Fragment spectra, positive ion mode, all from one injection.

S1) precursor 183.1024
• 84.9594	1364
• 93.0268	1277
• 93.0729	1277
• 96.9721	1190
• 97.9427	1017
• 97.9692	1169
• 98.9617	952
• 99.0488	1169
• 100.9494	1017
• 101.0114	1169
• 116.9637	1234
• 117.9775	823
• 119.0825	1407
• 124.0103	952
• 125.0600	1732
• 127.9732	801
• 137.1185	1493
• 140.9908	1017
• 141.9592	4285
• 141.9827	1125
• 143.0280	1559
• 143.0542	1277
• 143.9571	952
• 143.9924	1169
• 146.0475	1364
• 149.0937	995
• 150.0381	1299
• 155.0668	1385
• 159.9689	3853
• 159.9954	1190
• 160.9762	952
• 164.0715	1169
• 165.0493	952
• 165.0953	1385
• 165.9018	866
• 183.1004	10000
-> Tentative composition C10H15O3+. This scan alone may not settle the call. Some main peaks are unassigned, so the spectrum may be mixed. RT 0.8 min.

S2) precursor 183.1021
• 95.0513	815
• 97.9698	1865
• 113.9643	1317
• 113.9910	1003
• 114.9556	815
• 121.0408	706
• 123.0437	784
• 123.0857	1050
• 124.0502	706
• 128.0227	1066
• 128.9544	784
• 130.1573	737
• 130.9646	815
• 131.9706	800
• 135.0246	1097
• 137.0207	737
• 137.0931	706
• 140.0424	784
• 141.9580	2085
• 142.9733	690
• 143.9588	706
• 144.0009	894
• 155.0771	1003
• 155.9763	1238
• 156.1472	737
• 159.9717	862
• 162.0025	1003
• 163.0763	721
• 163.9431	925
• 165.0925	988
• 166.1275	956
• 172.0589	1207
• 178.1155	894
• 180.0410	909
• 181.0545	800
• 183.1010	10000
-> Tentative composition C10H15O3+. Some main peaks are unassigned, so the spectrum may be mixed. RT 0.8 min.

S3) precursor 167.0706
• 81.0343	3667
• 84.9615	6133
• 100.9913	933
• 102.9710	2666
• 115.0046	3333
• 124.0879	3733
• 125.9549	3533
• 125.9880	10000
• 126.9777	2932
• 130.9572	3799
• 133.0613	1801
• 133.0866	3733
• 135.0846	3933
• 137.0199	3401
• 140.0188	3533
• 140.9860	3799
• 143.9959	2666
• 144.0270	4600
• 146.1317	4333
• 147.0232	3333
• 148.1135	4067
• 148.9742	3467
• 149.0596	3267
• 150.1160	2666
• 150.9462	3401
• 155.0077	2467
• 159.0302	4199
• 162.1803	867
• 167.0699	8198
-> Tentative composition C9H11O3+. Some main peaks are unassigned, so the spectrum may be mixed. RT 1.1 min.

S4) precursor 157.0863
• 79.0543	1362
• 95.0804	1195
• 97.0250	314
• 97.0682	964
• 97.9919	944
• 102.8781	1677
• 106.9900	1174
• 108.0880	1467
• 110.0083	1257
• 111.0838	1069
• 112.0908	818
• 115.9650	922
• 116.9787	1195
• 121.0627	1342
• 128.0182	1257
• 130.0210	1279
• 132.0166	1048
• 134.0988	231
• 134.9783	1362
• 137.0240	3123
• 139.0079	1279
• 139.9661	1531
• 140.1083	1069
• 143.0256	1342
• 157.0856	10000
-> Tentative composition C8H13O3+. This scan alone may not settle the call. Some main peaks are unassigned, so the spectrum may be mixed. RT 1.2 min.

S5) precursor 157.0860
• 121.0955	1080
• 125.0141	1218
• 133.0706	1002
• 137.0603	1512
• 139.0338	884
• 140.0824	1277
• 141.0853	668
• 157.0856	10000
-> Tentative composition C8H13O3+. This scan alone may not settle the call. RT 1.3 min.

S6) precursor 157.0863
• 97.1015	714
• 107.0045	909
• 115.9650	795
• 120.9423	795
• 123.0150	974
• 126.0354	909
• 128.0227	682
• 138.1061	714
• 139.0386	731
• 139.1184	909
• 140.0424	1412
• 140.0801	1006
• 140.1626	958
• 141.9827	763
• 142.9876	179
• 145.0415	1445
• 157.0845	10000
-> Tentative composition C8H13O3+. This scan alone may not settle the call. RT 1.4 min.

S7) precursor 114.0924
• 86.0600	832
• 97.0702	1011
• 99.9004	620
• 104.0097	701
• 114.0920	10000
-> Tentative composition C6H12NO+. RT 1.9 min.

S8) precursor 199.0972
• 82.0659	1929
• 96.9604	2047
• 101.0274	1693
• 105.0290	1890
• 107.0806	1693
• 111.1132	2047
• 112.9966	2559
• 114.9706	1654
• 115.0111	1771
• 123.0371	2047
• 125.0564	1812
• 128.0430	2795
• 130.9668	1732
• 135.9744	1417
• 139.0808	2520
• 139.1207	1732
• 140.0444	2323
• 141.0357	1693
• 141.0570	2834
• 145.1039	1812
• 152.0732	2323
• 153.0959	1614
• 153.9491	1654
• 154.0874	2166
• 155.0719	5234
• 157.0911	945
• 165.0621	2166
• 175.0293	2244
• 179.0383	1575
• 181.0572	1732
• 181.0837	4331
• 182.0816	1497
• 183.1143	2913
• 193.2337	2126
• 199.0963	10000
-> Tentative composition C10H15O4+. This scan alone may not settle the call. Some main peaks are unassigned, so the spectrum may be mixed. RT 2.0 min.

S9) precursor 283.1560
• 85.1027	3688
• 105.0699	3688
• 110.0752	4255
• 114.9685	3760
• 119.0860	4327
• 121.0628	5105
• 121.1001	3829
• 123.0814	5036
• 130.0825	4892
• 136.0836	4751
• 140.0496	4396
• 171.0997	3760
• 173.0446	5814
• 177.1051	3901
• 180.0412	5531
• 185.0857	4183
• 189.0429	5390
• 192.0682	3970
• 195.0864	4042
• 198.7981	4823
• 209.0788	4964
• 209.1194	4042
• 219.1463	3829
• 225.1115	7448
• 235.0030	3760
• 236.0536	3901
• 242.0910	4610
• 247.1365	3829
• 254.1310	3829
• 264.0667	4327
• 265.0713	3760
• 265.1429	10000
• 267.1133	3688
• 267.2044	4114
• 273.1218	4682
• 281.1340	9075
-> Tentative composition C15H23O5+. RT 2.7 min.

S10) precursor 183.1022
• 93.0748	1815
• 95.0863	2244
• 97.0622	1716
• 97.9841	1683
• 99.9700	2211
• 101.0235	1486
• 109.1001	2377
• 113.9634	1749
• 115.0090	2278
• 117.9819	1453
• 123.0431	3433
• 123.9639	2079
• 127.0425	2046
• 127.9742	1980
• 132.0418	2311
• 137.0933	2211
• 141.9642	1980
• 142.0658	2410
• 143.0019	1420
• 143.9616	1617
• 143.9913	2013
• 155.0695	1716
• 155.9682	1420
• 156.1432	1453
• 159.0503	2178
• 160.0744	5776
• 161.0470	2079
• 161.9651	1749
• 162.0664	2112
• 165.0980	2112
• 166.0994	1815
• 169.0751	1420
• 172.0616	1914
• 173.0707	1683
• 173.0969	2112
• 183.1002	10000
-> Tentative composition C10H15O3+. This scan alone may not settle the call. Some main peaks are unassigned, so the spectrum may be mixed. RT 2.8 min.

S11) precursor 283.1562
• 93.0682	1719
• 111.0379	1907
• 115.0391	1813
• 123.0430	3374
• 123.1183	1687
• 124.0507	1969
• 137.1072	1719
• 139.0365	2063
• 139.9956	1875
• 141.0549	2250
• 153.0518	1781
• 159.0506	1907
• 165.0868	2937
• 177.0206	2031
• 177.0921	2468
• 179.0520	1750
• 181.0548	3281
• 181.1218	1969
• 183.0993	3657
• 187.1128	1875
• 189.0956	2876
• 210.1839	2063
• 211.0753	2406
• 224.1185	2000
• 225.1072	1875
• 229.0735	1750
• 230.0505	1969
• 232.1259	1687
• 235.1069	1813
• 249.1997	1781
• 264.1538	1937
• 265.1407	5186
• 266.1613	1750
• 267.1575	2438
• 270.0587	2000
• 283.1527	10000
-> Tentative composition C15H23O5+. Some main peaks are unassigned, so the spectrum may be mixed. RT 2.9 min.

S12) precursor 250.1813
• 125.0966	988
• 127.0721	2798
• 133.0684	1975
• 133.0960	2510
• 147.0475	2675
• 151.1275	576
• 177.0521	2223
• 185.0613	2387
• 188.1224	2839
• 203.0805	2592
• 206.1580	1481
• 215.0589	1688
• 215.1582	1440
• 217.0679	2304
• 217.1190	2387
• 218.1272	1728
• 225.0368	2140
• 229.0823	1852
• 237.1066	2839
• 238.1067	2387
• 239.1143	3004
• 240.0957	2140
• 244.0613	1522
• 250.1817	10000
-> Tentative composition C15H24NO2+. This scan alone may not settle the call. Some main peaks are unassigned, so the spectrum may be mixed. RT 4.6 min.

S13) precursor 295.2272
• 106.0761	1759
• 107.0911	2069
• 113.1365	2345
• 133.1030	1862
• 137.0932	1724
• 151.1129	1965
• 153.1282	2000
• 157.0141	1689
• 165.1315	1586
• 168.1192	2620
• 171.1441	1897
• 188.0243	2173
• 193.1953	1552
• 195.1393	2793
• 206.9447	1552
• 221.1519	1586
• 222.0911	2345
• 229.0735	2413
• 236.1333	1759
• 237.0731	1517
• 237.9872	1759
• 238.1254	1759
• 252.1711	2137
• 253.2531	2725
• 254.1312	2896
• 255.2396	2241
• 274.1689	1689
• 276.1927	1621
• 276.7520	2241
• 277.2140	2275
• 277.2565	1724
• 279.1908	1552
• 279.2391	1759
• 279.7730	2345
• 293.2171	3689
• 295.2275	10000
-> Tentative composition C18H31O3+. Some main peaks are unassigned, so the spectrum may be mixed. RT 5.9 min.

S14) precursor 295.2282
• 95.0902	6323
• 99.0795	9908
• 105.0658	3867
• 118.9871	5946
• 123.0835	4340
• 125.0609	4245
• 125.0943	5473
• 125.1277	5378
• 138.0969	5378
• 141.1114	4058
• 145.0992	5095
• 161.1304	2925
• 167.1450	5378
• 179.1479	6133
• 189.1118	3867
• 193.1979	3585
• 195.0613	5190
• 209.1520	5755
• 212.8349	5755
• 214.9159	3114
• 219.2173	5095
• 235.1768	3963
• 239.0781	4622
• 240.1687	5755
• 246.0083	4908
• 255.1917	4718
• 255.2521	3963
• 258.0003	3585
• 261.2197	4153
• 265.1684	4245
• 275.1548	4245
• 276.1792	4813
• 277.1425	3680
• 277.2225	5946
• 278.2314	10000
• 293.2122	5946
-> Tentative composition C18H31O3+. This scan alone may not settle the call. Some main peaks are unassigned, so the spectrum may be mixed. RT 6.2 min.

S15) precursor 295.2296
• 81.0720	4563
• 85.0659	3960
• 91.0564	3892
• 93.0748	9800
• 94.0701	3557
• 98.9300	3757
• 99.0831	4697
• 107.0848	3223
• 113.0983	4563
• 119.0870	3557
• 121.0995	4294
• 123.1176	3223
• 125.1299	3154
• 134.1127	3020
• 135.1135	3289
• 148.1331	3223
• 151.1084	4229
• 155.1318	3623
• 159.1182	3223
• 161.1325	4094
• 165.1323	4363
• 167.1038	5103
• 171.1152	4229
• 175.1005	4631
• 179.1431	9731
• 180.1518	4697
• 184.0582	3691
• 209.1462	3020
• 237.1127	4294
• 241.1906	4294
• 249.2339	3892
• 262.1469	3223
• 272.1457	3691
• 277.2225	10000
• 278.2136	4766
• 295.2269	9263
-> Tentative composition C18H31O3+. Some main peaks are unassigned, so the spectrum may be mixed. RT 6.2 min.

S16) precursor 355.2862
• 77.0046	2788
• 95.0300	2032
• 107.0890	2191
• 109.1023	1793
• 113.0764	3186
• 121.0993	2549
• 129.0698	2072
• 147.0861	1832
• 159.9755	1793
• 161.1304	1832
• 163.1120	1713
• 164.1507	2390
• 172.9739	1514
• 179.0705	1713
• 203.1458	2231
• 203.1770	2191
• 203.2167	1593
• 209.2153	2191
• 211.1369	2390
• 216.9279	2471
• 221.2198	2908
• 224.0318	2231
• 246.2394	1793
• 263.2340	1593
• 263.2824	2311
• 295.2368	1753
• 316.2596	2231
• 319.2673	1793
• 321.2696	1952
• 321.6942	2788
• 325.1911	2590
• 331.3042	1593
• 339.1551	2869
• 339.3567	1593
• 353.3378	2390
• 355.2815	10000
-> Tentative composition C21H39O4+. This scan alone may not settle the call. Some main peaks are unassigned, so the spectrum may be mixed. RT 7.1 min.

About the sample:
Organism or sample type: Homo sapiens
Acquired on: maXis
Study design: Molecular traces left on hands and phones were sampled from volunteers, repeated 4 months after a first collection. The study asks how stable personal skin and lifestyle chemistry is on hands and phones over time.
Time: 4 months after first collection (Time2)
Extract: ethanol-water (1:1)
Material: phone surface swab
Method: maXis Impact, ESI positive
Dataset: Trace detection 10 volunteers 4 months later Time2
